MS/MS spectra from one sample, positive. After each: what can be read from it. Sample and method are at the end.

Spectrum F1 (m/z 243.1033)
S (> 50 %) at m/z 133.0665 [C9H9O+ (loss of C6H6O2)] 123.0466 [C7H7O2+ (loss of C8H8O)] 105.0724 [C8H9+ (loss of C7H6O3)] 107.0511 [C7H7O+ (loss of C8H8O2)].
M (10–50 %) at m/z 103.0565 [C8H7+ (loss of C7H8O3)].
W (≤ 10 %) at m/z 95.0526 149.0611 [C9H9O2+ (loss of C6H6O)] 115.0565 [C9H7+ (loss of C6H8O3)] 137.0614 [C8H9O2+ (loss of C7H6O)] 131.0508 [C9H7O+ (loss of C6H8O2)] 134.0704 124.0501 79.0565 [C6H7+ (loss of C9H8O3)] 176.9841 194.9162 108.0559 77.0422 124.0827 105.0465 114.9548.
Assignment: Tentatively Equol, Oc1ccc(C2COc3cc(O)ccc3C2)cc1 (C15H14O3, [M+H]+). Likely class: Isoflavonoids. Estimated probability 0.62. RT 263 s.
Candidates for C15H14O3 [M+H]+, with the chance of each: Equol, Oc1ccc(C2COc3cc(O)ccc3C2)cc1, p=0.62; 3-(3-hydroxyphenyl)-3,4-dihydro-2H-1-benzopyran-7-ol, Oc1cccc(C2COc3cc(O)ccc3C2)c1, p=0.04; not listed, p=0.34

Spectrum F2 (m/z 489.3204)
S (> 50 %) at m/z 161.1348 [C12H17+] 371.2621 [C24H35O3+ (loss of C5H10O3)].
M (10–50 %) at m/z 159.1201 [C12H15+] 173.1350 [C13H17+] 145.1016 [C11H13+] 187.1499 [C14H19+] 171.1168 [C13H15+] 407.2953 [C28H39O2+ (loss of CH6O4)] 205.1234 [C13H17O2+] 175.1497 [C13H19+] 119.0884 [C9H11+] 157.1044 [C12H13+] 201.1665 [C15H21+] 295.1696 133.1053 425.3073 [C28H41O3+ (loss of CH2O2 + H2O)] 121.1046 131.0883 [C10H11+] 183.1179 [C14H15+] 189.1289 [C13H17O+] 185.1328 [C14H17+] 191.1450 [C13H19O+] 229.1610 [C16H21O+] 177.1279 [C12H17O+] 187.1132 [C13H15O+] 182.0825 372.2630 417.2836 [C29H37O2+ (loss of H8O4)] 197.1345 [C15H17+] 147.1192 [C11H15+] 233.1544 [C15H21O2+] 215.1436 [C15H19O+] 188.1201 199.1516 [C15H19+] 435.2913 [C29H39O3+ (loss of 3 H2O)] 203.1423.
Assignment: C29H45O6+; most likely C29H44O6 as [M+H]+. No structure assigned. Estimated probability 0.78. RT 268 s.
Candidates for C29H44O6 [M+H]+, with the chance of each: CC1(C)CCC2(C(=O)O)CCC3=C(CCC4C3(C)CCC3C4(C)CC(O)C(O)C3(C)C(=O)O)C2C1, p=0.27; not listed, p=0.73

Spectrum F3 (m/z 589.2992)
S (> 50 %) at m/z 466.2346 [C26H32N3O5+ (loss of C7H9NO)].
M (10–50 %) at m/z 464.2160 [C27H30NO6+ (loss of C6H11N3)] 299.1419 467.2426 465.2239.
W (≤ 10 %) at m/z 589.3015 406.2148 [C24H28N3O3+ (loss of C9H13NO3)] 392.1983 348.2074 421.2357 346.1930 [C22H24N3O+] 344.1660 271.1033 393.2091 405.2148 343.1652 468.2610 407.2165 300.1428 349.2005 558.0129 503.2282.
Assignment: C33H41N4O6+; most likely C33H40N4O6 as [M+H]+. No structure assigned. Estimated probability 0.83. RT 278 s.
Candidates for C33H40N4O6 [M+H]+, with the chance of each: CC=C1C(=CC2=NC(=Cc3[nH]c(CC4NC(=O)C(CC)=C4C)c(C)c3CCC(=O)O)C(CCC(=O)O)=C2C)NC(=O)C1C (in silico), p=0.13; not listed, p=0.87

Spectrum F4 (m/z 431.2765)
S (> 50 %) at m/z 431.2783 [C24H40NaO5+ (precursor)].
M (10–50 %) at m/z 159.1175 355.2672.
W (≤ 10 %) at m/z 413.3050 429.2557 85.0673 [C5H9O+] 356.2636 291.0645 349.0486 157.1024 [C12H13+].
Assignment: Best ion formula, uncertain: C24H40NaO5+. Estimated probability 0.71. RT 288 s.

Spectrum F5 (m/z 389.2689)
S (> 50 %) at m/z 355.2651 159.1191 [C12H15+].
M (10–50 %) at m/z 145.1036 [C11H13+] 133.1034 [C10H13+] 147.1191 [C11H15+] 213.1655 [C16H21+ (loss of C8H16O4)] 105.0724 [C8H9+] 161.1342 [C12H17+] 173.1342 [C13H17+] 199.1514 [C15H19+ (loss of C9H18O4)] 337.2533 107.0874 [C8H11+] 135.1195 [C10H15+] 373.2754 356.2683 187.1513 [C14H19+] 131.0879 [C10H11+] 177.1298 [C12H17O+] 175.1503 [C13H19+] 121.1030 [C9H13+] 157.1035 [C12H13+] 119.0879 [C9H11+] 95.0886 185.1344 [C14H17+] 149.1348 [C11H17+] 195.1397 [C12H19O2+ (loss of C12H18O2)] 163.1146 [C11H15O+].
W (≤ 10 %) at m/z 201.1645 [C15H21+ (loss of C9H16O4)] 171.1187 [C13H15+] 193.1236 [C12H17O2+ (loss of C12H20O2)] 189.1291 [C13H17O+] 160.1237 109.1025 [C8H13+] 93.0721 [C7H9+] 135.0818 [C9H11O+] 217.1585 [C15H21O+ (loss of C9H16O3)].
Assignment: The ion is C24H37O4+. Estimated probability 1.00. RT 297 s.

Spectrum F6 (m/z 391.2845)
S (> 50 %) at m/z 355.2638 [C24H35O2+ (loss of 2 H2O)] 159.1194 [C12H15+].
M (10–50 %) at m/z 133.1030 [C10H13+] 145.1036 [C11H13+] 337.2535 [C24H33O+ (loss of 3 H2O)] 147.1191 [C11H15+] 173.1339 [C13H17+] 356.2677 105.0724 [C8H9+] 161.1344 [C12H17+] 213.1663 [C16H21+ (loss of C8H18O4)] 135.1184 [C10H15+] 107.0886 389.2513 373.2761 [C24H37O3+ (loss of H2O)] 199.1499 [C15H19+ (loss of C9H20O4)] 121.1040 [C9H13+] 119.0881 [C9H11+] 95.0878 [C7H11+] 195.1399 [C12H19O2+ (loss of C12H20O2)] 131.0876 [C10H11+] 149.1342 [C11H17+] 177.1283 [C12H17O+] 319.2469 [C24H31+ (loss of H8O4)] 175.1501 [C13H19+] 187.1513 [C14H19+] 207.1396 [C13H19O2+ (loss of C11H20O2)] 185.1347 [C14H17+] 93.0718 [C7H9+] 109.1030 [C8H13+].
W (≤ 10 %) at m/z 157.1037 [C12H13+] 215.1822 [C16H23+ (loss of C8H16O4)] 227.1823 [C17H23+ (loss of C7H16O4)] 171.1187 [C13H15+] 241.1981 [C18H25+ (loss of C6H14O4)] 160.1221.
Assignment: C24H39O4+; most likely C24H38O4 as [M+H]+. No structure assigned. Likely class: Steroids and steroid derivatives. This scan alone may not settle the call. Estimated probability 0.76. RT 297 s.
Candidates, with the chance of each: CC(CCC(=O)O)C1CCC2C3CC(=O)C4CC(O)CCC4(C)C3CCC12C as [M+H]+, p=0.14; 3beta,7beta-Dihydroxychol-5-en-24-oic Acid, CC(CCC(=O)O)C1CCC2C3C(O)C=C4CC(O)CCC4(C)C3CCC12C as [M+H]+, p=0.06; Muricholic acid, CC(CCC(=O)O)C1CCC2C3C(O)C(O)C4CC(O)CCC4(C)C3CCC12C as [M+H-H2O]+, p=0.04; 12alpha-hydroxy-3-oxo-5beta-cholan-24-oate, CC(CCC(=O)O)C1CCC2C3CCC4CC(=O)CCC4(C)C3CC(O)C12C as [M+H]+, p=0.03; not listed, p=0.73

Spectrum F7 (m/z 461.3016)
S (> 50 %) at m/z 337.1778 [C17H25N2O5+ (loss of C9H16)] 274.1466 [C16H20NO3+ (loss of C10H21NO2)].
M (10–50 %) at m/z 130.0882 [C6H12NO2+] 338.1806 393.2400 [C21H33N2O5+ (loss of C5H8)] 84.0829 [C5H10N+] 291.1700 375.2233 405.2387 [C22H33N2O5+ (loss of C4H8)] 275.1492 161.1353 [C12H17+] 255.1724 [C13H23N2O3+] 95.0889 173.1346 [C13H17+].
W (≤ 10 %) at m/z 187.1520 [C14H19+] 330.2047 189.1640 133.0684 208.0988 [C11H14NO3+] 133.1036 [C10H13+] 176.1485 342.2092 [C21H28NO3+ (loss of C5H13NO2)] 180.1071 433.3030 134.1093 159.1192 [C12H15+] 206.1656 293.1872 [C16H25N2O3+ (loss of C10H16O2)] 241.1208 [C11H17N2O4+] 202.1682 128.0744 131.0909 145.1038 [C11H13+] 121.1020 [C9H13+] 377.2434 [C21H33N2O4+ (loss of C5H8O)] 160.1240.
Assignment: C26H41N2O5+; most likely C26H40N2O5 as [M+H]+. No structure assigned. This scan alone may not settle the call. Estimated probability 0.80. RT 298 s.

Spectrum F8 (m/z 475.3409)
S (> 50 %) at m/z 159.1193 [C12H15+] 397.2742 [C26H37O3+ (loss of C3H10O2)] 455.3169 161.1346 [C12H17+] 173.1340 [C13H17+].
M (10–50 %) at m/z 437.3035 133.1035 [C10H13+] 175.1515 [C13H19+] 199.1497 [C15H19+] 121.1035 [C9H13+] 456.3199 145.1039 [C11H13+] 219.1755 [C15H23O+] 119.0870 [C9H11+] 135.1194 [C10H15+] 217.1605 [C15H21O+] 187.1513 [C14H19+] 398.2762 147.1194 [C11H15+] 157.1046 [C12H13+] 185.1355 [C14H17+] 219.1410 [C14H19O2+] 163.1495 [C12H19+] 160.1225 171.1195 [C13H15+] 201.1661 [C15H21+] 213.1652 [C16H21+] 419.2933 438.3099 473.3255 149.1351 [C11H17+] 97.0678 [C6H9O+] 189.1656 [C14H21+] 231.1767 [C16H23O+] 105.0723 [C8H9+] 95.0870 [C7H11+].
Assignment: Best ion formula, uncertain: C29H47O5+. Estimated probability 0.78. RT 303 s.

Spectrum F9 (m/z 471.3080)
S (> 50 %) at m/z 397.2745 [C26H37O3+ (loss of C3H6O2)] 455.3178 159.1195 [C12H15+] 173.1352 [C13H17+] 437.3078 161.1348 [C12H17+] 199.1499 [C15H19+].
M (10–50 %) at m/z 133.1034 [C10H13+] 217.1601 [C15H21O+] 175.1506 [C13H19+] 171.1190 [C13H15+] 157.1027 [C12H13+] 145.1025 [C11H13+] 187.1499 [C14H19+] 121.1036 [C9H13+] 213.1669 [C16H21+] 119.0880 [C9H11+] 201.1659 [C15H21+] 97.0672 [C6H9O+] 191.1441 [C13H19O+] 185.1341 [C14H17+] 147.1207 95.0878 [C7H11+] 149.1349 [C11H17+] 219.1395 [C14H19O2+] 135.1183 [C10H15+] 219.1762 [C15H23O+] 107.0871 [C8H11+] 189.1653 [C14H21+] 231.1771 [C16H23O+] 105.0729 [C8H9+] 131.0873 [C10H11+] 174.1394 160.1227 456.3210 203.1435 [C14H19O+].
Assignment: Best ion formula, uncertain: C29H43O5+. This scan alone may not settle the call. Estimated probability 0.75. RT 303 s.

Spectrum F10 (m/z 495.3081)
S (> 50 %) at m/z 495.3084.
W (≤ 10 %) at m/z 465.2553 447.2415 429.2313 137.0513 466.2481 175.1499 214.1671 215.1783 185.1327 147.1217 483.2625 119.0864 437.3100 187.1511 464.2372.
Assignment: The ion is C29H44NaO5+. Another ion of the same compound would help confirm this. RT 312 s.

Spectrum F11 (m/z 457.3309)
S (> 50 %) at m/z 187.1500 [C14H19+] 175.1505 [C13H19+] 233.1559 [C15H21O2+] 173.1348 [C13H17+] 201.1659 [C15H21+] 189.1659 [C14H21+].
M (10–50 %) at m/z 159.1193 [C12H15+] 133.1038 [C10H13+] 161.1357 [C12H17+] 185.1348 [C14H17+] 119.0878 [C9H11+] 163.1503 [C12H19+] 145.1028 [C11H13+] 95.0879 [C7H11+] 227.1813 [C17H23+] 439.3216 [C29H43O3+ (loss of H2O)] 147.1194 [C11H15+] 199.1510 [C15H19+] 171.1192 [C13H15+] 107.0880 [C8H11+] 421.3103 [C29H41O2+ (loss of 2 H2O)] 121.1035 [C9H13+] 188.1529 273.1869 [C18H25O2+ (loss of C11H20O2)] 135.1193 [C10H15+] 213.1667 [C16H21+] 157.1027 [C12H13+] 149.1333 [C11H17+] 245.1563 [C16H21O2+] 105.0716 [C8H9+] 193.1612 [C13H21O+] 259.1714 [C17H23O2+ (loss of C12H22O2)] 109.1032 [C8H13+] 205.1617 [C14H21O+] 457.3300 219.1765 [C15H23O+].
Assignment: C29H45O4+; most likely C29H44O4 as [M+H]+. No structure assigned. Estimated probability 0.86. RT 314 s.
Candidates for C29H44O4 [M+H]+, with the chance of each: 30-Norhederagenin, C=C1CCC2(C(=O)O)CCC3(C)C(=CCC4C5(C)CCC(O)C(C)(CO)C5CCC43C)C2C1, p=0.17; not listed, p=0.83

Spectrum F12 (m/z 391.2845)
S (> 50 %) at m/z 355.2654 [C24H35O2+ (loss of 2 H2O)] 159.1191 [C12H15+].
M (10–50 %) at m/z 133.1031 [C10H13+] 145.1024 [C11H13+] 373.2767 [C24H37O3+ (loss of H2O)] 105.0718 [C8H9+] 147.1189 [C11H15+] 337.2522 161.1346 [C12H17+] 107.0871 [C8H11+] 356.2675 201.1670 [C15H21+ (loss of C9H18O4)] 149.1345 [C11H17+] 173.1362 [C13H17+] 121.1025 [C9H13+] 213.1642 [C16H21+ (loss of C8H18O4)] 119.0877 [C9H11+] 327.2670 309.2609 [C23H33+ (loss of CH6O4)] 109.1041 [C8H13+] 193.1241 [C12H17O2+ (loss of C12H22O2)] 195.1404 [C12H19O2+ (loss of C12H20O2)] 215.1820 [C16H23+ (loss of C8H16O4)] 374.2779.
W (≤ 10 %) at m/z 235.1698 [C15H23O2+ (loss of C9H16O2)] 81.0734 185.1364 [C14H17+] 109.0668 [C7H9O+] 199.1498 [C15H19+ (loss of C9H20O4)] 253.1955 177.1297 [C12H17O+] 95.0883 [C7H11+] 135.1178 [C10H15+] 131.0876 [C10H11+] 227.1843 [C17H23+ (loss of C7H16O4)] 187.1505 [C14H19+].
Assignment: C24H39O4+; most likely C24H38O4 as [M+H]+. No structure assigned. Likely class: Steroids and steroid derivatives. This scan alone may not settle the call. Estimated probability 0.76. RT 328 s.
Candidates, with the chance of each: CC(CCC(=O)O)C1CCC2C3CC(=O)C4CC(O)CCC4(C)C3CCC12C as [M+H]+, p=0.14; 3beta,7beta-Dihydroxychol-5-en-24-oic Acid, CC(CCC(=O)O)C1CCC2C3C(O)C=C4CC(O)CCC4(C)C3CCC12C as [M+H]+, p=0.06; Muricholic acid, CC(CCC(=O)O)C1CCC2C3C(O)C(O)C4CC(O)CCC4(C)C3CCC12C as [M+H-H2O]+, p=0.04; 12alpha-hydroxy-3-oxo-5beta-cholan-24-oate, CC(CCC(=O)O)C1CCC2C3CCC4CC(=O)CCC4(C)C3CC(O)C12C as [M+H]+, p=0.03; not listed, p=0.73

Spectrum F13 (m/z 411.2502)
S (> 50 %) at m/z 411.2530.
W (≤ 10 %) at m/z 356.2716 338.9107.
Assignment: Tentatively 3,12-Diketocholanic acid, CC(CCC(=O)O)C1CCC2C3CCC4CC(=O)CCC4(C)C3CC(=O)C12C (C24H36O4, [M+Na]+). Another ion of the same compound would help confirm this. Estimated probability 0.63. RT 344 s.

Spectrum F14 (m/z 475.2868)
S (> 50 %) at m/z 475.2891 [C22H44NaO9+ (precursor)].
M (10–50 %) at m/z 417.2826 [C20H42NaO7+ (loss of C2H2O2)].
W (≤ 10 %) at m/z 418.2851 473.3256 447.2506 159.1172 189.1301 [C13H17O+] 149.1032 375.2773 175.1497.
Assignment: C22H44NaO9+; most likely C22H44O9 as [M+Na]+. No structure assigned. Estimated probability 0.80. RT 350 s.
Candidates for C22H44O9 [M+Na]+, with the chance of each: CCCCCCCCOCCOCCOCCOCCOCCOCCOCC(=O)O, p=0.46; not listed, p=0.54

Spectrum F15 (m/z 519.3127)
S (> 50 %) at m/z 519.3154 [C24H48NaO10+ (precursor)].
M (10–50 %) at m/z 461.3094 [C22H46NaO8+ (loss of C2H2O2)].
W (≤ 10 %) at m/z 462.3135 254.9534.
Assignment: Tentatively CCCCCCCCOCCOCCOCCOCCOCCOCCOCCOCC(=O)O (C24H48O10, [M+Na]+). This scan alone may not settle the call. Estimated probability 0.50. RT 352 s.
Candidates for C24H48O10 [M+Na]+, with the chance of each: CCCCCCCCOCCOCCOCCOCCOCCOCCOCCOCC(=O)O, p=0.50; not listed, p=0.50

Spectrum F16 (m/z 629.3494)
S (> 50 %) at m/z 629.3513 [C30H54NaO12+ (precursor)].
M (10–50 %) at m/z 427.2312 [C20H36NaO8+].
W (≤ 10 %) at m/z 225.1133 428.2338 559.2751 [C25H44NaO12+ (loss of C5H10)] 357.1493 207.1051 [C12H15O3+] 567.3541 [C29H52NaO9+ (loss of CH2O3)] 103.0281 409.2163 [C18H33O10+] 540.2662 587.3604.
Assignment: Best ion formula, uncertain: C30H54NaO12+. Estimated probability 0.76. RT 356 s.

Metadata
Organism: Mus musculus
Acquired on: maXis
Study design: Tyrosine hydroxylase (TH)-expressing gut-associated neurons in mice were chemogenetically activated with an excitatory DREADD and C21, compared with control virus mice. Fecal samples were collected before and during treatment, and cecal contents at the end, for untargeted metabolomics.
Run details: time: day 1 of C21; material: feces; treatment: activating DREADD virus with C21; genotype: TH-Cre
